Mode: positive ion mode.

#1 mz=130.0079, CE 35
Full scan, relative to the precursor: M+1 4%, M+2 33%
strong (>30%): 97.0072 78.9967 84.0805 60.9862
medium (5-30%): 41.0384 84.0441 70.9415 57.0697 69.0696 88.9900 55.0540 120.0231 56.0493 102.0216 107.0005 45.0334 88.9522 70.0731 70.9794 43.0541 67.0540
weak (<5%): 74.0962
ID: No annotation. Eluted at 4.0 min.

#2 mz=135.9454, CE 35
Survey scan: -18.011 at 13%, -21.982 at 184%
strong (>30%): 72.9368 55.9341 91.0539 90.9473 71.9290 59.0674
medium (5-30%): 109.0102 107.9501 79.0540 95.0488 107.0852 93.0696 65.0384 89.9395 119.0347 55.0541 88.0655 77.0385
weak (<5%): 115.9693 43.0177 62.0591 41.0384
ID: Reads as iron adduct ion (FeCH4O4+). Estimated probability 0.97. Eluted at 4.0 min.

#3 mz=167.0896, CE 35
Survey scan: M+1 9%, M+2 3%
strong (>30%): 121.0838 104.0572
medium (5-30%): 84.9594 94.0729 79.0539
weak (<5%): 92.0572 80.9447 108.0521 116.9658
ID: The ion is C9H12NO2+. The selected precursor is its M+1 isotope peak. Eluted at 4.0 min.

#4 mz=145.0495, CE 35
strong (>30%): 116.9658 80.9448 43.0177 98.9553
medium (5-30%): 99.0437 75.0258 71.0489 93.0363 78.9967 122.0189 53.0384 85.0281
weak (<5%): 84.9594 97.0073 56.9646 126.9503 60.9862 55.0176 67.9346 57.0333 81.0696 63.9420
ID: The ion is C6H9O4+. Some main peaks are unassigned, so the spectrum may be mixed. The spectrum may be mixed. Eluted at 4.0 min.

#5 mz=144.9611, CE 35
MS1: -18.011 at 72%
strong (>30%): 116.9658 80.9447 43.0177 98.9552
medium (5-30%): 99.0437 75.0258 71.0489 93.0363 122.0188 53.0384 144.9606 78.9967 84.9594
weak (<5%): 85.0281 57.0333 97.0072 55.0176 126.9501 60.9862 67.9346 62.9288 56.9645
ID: Losses from the precursor: CO to 116.9658, CH2O2 to 98.9552, CH2O2 + H2O to 80.9447. Eluted at 4.0 min.

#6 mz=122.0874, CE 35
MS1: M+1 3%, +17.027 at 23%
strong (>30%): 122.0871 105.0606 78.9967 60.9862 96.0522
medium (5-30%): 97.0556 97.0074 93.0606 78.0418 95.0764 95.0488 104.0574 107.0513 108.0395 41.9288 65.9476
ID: Best ion formula, uncertain: C8H10N+. The selected precursor is its M+2 isotope peak. Eluted at 4.1 min.

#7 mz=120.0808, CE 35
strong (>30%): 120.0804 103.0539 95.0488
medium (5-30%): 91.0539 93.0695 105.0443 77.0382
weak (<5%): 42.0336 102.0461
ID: Losses from the precursor: NH3 to 103.0539, HCN to 93.0695. Low-mass fragments fit 103.0539 C8H7+, 93.0695 C7H9+, 91.0539 C7H7+, 77.0382 C6H5+. Commonly read as 91.0539 (benzyl or tropylium), though other structures fit. Eluted at 4.2 min.

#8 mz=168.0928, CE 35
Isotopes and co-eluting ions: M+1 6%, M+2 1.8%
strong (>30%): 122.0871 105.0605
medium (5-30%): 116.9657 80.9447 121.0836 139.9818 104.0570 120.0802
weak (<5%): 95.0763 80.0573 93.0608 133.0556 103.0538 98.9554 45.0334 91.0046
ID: Best ion formula, uncertain: C9H12NO2+. The selected precursor is its M+2 isotope peak. Eluted at 4.2 min.

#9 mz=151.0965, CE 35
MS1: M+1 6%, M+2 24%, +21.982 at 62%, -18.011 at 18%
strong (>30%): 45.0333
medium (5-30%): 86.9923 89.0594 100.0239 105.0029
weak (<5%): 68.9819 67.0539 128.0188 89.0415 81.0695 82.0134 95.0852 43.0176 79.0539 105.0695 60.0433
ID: Tentatively Triethylene glycol, OCCOCCOCCO or a related isomer (C6H14O4, [M+H]+). Estimated probability 0.52. Eluted at 4.5 min.
Candidates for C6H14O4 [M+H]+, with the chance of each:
  Triethylene glycol, OCCOCCOCCO: 0.47
  none of these: 0.53
Peaks:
  45.0333 C2H5O+ loss of C4H10O3
  67.0539 C5H7+ loss of CH8O4
  89.0594 C4H9O2+ loss of C2H6O2

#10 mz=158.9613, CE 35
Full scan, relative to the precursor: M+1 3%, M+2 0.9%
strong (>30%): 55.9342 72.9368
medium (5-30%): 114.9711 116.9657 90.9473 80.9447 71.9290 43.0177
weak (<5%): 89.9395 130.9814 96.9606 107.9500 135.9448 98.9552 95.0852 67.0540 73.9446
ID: Reads as inorganic or metal-containing ion. Estimated probability 0.80. Eluted at 4.5 min.

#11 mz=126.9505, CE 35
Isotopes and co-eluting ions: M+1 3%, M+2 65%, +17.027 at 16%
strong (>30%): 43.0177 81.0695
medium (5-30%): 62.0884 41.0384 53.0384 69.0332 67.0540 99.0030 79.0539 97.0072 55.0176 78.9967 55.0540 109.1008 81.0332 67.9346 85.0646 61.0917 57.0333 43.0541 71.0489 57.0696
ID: No confident match or formula. Eluted at 4.6 min.

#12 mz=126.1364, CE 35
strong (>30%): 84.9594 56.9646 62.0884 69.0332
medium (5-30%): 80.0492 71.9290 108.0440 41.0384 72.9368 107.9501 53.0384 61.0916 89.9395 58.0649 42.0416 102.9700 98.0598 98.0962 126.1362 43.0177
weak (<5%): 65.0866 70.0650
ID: No annotation. The spectrum may be mixed. Eluted at 4.7 min.

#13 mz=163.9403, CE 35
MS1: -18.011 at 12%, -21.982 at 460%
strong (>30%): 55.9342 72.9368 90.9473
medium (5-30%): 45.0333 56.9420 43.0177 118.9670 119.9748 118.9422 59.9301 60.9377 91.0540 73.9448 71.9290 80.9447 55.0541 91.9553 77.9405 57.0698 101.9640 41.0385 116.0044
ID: Reads as inorganic or metal-containing ion. Estimated probability 0.80. Eluted at 4.8 min.

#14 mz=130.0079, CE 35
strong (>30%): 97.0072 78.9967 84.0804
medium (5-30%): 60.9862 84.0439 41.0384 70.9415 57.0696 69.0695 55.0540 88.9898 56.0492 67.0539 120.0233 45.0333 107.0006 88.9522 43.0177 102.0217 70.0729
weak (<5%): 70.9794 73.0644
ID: Low-mass fragments fit 43.0177 C2H3O+. Eluted at 4.8 min.

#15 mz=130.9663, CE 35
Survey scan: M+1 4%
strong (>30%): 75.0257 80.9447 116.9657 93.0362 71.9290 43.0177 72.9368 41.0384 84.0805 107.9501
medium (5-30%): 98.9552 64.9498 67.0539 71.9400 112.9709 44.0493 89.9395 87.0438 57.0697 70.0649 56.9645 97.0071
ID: No confident match or formula. Eluted at 4.9 min.

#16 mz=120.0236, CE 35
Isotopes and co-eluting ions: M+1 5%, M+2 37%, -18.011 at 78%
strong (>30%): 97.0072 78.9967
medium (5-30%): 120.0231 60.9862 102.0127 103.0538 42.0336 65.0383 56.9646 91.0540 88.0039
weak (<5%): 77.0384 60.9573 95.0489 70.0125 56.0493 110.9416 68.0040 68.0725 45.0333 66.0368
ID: Losses from the precursor: H2O to 102.0127. Low-mass fragments fit 42.0336 C2H4N+. Eluted at 5.3 min.

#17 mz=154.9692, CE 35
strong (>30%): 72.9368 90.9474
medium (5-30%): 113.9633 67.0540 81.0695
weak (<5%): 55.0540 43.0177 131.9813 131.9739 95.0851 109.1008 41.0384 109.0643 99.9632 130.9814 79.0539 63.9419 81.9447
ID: No annotation. The spectrum may be mixed. Eluted at 5.3 min.

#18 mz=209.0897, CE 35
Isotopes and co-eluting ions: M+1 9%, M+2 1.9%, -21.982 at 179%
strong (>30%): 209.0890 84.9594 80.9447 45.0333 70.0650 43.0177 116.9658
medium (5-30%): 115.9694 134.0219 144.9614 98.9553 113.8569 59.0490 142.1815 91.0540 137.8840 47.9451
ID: The ion is C8H14N2NaO3+. Another ion of the same compound would help confirm this. Some main peaks are unassigned, so the spectrum may be mixed. Eluted at 5.4 min.

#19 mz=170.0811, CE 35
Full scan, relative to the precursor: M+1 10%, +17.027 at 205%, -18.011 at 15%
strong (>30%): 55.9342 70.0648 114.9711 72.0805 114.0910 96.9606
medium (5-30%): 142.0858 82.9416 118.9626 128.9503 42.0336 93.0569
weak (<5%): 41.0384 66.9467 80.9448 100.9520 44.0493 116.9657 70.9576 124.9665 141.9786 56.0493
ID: Best ion formula, uncertain: C8H12NO3+. Some main peaks are unassigned, so the spectrum may be mixed. Eluted at 5.4 min.

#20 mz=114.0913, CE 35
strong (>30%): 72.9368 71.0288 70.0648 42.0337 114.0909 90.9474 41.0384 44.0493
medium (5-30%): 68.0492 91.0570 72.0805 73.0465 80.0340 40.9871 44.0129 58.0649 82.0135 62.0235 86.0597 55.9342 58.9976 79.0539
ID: Best ion formula, uncertain: C6H12NO+. Some main peaks are unassigned, so the spectrum may be mixed. The spectrum may be mixed. Eluted at 5.4 min.

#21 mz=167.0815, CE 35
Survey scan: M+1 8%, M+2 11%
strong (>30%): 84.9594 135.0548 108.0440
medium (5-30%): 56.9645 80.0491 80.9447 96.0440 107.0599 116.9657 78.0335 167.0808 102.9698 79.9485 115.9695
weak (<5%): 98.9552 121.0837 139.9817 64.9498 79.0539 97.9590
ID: Best ion formula, uncertain: C8H11N2O2+. This spectrum alone may not be enough to confirm it. Some main peaks are unassigned, so the spectrum may be mixed. Eluted at 5.5 min.

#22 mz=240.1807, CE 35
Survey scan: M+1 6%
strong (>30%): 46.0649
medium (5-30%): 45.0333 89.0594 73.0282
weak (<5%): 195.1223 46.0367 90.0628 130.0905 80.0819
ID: Best ion formula, uncertain: C10H26NO5+. This spectrum alone may not be enough to confirm it. Estimated probability 0.81. Eluted at 5.6 min.
Peaks:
  45.0333 C2H5O+ loss of C8H21NO4
  73.0282 C3H5O2+ loss of C7H21NO3
  89.0594 C4H9O2+ loss of C6H17NO3

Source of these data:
Source: Homo sapiens
Acquired on: Thermo Orbitrap Fusion Lumos Tribrid
Run details: treatment: CD19 CAR T cell therapy; clinical group: leukemia, long-term responder to CD19 CAR T therapy; material: bone marrow serum; method: reversed-phase positive; time: day 28 after CAR T infusion; outcome: Long-term responders
Study: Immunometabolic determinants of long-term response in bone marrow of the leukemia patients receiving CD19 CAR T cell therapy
